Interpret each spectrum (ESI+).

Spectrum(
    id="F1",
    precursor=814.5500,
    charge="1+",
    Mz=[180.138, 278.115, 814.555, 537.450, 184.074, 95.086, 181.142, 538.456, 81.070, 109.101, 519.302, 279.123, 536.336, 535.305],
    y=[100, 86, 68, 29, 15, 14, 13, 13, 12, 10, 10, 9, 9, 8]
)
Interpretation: Small ions: 109.101 C8H13+, 95.086 C7H11+, 81.070 C6H9+. No formula scored well. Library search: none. RT = 6.7 min

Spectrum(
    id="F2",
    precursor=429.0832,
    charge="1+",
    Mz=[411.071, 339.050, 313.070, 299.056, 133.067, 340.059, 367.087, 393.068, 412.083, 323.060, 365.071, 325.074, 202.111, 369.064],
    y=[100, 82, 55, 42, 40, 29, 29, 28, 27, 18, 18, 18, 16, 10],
    ion=["C21H15O9+ loss of H2O", "C18H11O7+ loss of C3H6O3", "C17H13O6+", "C16H11O6+", "", "C18H12O7+•", "", "", "", "", "", "", "", ""]
)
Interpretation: Ion formula probably C21H17O10+. Confidence 0.59. RT = 3.5 min

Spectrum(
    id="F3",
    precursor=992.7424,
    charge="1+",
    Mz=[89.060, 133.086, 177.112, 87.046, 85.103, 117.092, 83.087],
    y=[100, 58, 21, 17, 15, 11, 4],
    ion=["C4H9O2+", "C6H13O3+", "C8H17O4+", "", "", "", "C6H11+"]
)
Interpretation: [M+NH4]+ of C50H102O17; a weak lead is CCCCCCCCCCCCCCCCCCOCCOCCOCCOCCOCCOCCOCCOCCOCCOCCOCCOCCOCCOCCOCCOCCO or something close to it. Confidence 0.52. RT = 6.2 min.
Chance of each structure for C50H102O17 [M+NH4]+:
CCCCCCCCCCCCCCCCCCOCCOCCOCCOCCOCCOCCOCCOCCOCCOCCOCCOCCOCCOCCOCCOCCO (52%)
CC(C)CCCCCCCCCCCCCCCOCCOCCOCCOCCOCCOCCOCCOCCOCCOCCOCCOCCOCCOCCOCCOCCO (4%)
not listed (44%)

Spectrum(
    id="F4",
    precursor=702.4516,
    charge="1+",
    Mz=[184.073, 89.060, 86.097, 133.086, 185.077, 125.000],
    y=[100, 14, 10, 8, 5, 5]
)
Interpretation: Small ions: 89.060 C4H9O2+, 86.097 C5H12N+. No formula scored well. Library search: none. RT = 5.6 min

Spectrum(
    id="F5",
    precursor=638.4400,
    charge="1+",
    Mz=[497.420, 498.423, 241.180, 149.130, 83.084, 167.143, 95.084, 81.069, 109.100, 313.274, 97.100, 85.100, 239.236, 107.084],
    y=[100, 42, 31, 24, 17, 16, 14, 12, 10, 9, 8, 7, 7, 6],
    ion=["C30H57O5+", "", "C14H25O3+", "", "", "C11H19O+", "", "", "", "C19H37O3+", "", "", "C16H31O+", ""]
)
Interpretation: Composition C32H65NO9P+; not identified further. A better scan would help confirm this. Confidence 0.98. RT = 5.6 min

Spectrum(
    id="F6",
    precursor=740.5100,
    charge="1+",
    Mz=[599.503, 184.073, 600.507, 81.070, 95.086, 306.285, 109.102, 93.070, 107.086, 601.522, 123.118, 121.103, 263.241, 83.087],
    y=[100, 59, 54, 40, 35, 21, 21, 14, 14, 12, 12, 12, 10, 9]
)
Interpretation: Small ions: 109.102 C8H13+, 107.086 C8H11+, 95.086 C7H11+, 93.070 C7H9+, 81.070 C6H9+. No formula scored well. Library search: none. RT = 6.3 min

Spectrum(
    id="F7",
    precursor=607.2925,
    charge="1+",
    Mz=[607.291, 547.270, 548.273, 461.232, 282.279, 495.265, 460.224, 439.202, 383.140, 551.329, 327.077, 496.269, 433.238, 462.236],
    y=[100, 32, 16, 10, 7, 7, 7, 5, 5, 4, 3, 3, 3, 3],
    ion=["precursor", "C34H35N4O3+ loss of C2H4O2", "", "", "", "C32H35N2O3+", "C27H30N3O4+", "C28H27N2O3+", "C24H19N2O3+", "", "C20H11N2O3+", "", "", ""]
)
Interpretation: Ion formula probably C36H39N4O5+. Confidence 0.61. RT = 6.0 min

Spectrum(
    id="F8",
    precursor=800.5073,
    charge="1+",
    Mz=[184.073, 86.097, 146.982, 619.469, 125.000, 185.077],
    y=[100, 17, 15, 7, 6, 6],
    ion=["C5H15NO4P+", "C5H12N+", "", "C34H68O7P+", "C2H6O4P+", ""]
)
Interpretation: Composition C42H75NO11P+; not identified further. A better scan would help confirm this. Confidence 0.92. RT = 5.6 min

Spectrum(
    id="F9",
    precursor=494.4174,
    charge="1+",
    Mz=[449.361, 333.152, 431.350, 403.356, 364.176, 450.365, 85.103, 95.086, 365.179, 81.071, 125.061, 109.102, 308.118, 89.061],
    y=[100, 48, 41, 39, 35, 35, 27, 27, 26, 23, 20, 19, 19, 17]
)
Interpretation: Neutral losses: C2H7N to 449.361, C3H9NO2 to 403.356. Small ions: 109.102 C8H13+, 95.086 C7H11+, 81.071 C6H9+. No formula scored well. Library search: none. RT = 6.1 min

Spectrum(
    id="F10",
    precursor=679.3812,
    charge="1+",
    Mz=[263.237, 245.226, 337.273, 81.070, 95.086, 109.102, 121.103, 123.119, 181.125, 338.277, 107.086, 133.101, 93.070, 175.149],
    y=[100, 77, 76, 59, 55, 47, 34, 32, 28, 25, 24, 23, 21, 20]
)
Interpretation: Small ions: 133.101 C10H13+, 109.102 C8H13+, 107.086 C8H11+, 95.086 C7H11+, 93.070 C7H9+, 81.070 C6H9+. No formula scored well. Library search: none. RT = 5.0 min

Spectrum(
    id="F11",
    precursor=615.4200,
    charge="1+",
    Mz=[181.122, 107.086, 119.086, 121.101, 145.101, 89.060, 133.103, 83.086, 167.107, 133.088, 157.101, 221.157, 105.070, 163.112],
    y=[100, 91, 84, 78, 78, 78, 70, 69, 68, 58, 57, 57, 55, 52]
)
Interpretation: Small ions: 157.101 C12H13+, 145.101 C11H13+, 121.101 C9H13+, 119.086 C9H11+, 107.086 C8H11+, 105.070 C8H9+, 89.060 C4H9O2+, 83.086 C6H11+. No formula scored well. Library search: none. RT = 5.6 min

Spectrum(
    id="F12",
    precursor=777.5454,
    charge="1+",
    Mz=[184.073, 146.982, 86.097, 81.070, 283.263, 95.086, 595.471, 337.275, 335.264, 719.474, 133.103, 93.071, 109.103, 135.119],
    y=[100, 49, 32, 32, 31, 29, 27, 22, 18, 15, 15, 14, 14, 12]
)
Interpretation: Small ions: 95.086 C7H11+, 86.097 C5H12N+, 81.070 C6H9+. No formula scored well. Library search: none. RT = 6.5 min

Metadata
Organism: Zea mays
Instrument: Q-Exactive
Method: Q-Exactive LC-MS/MS
Health: infected
Title: 3D-Maize I
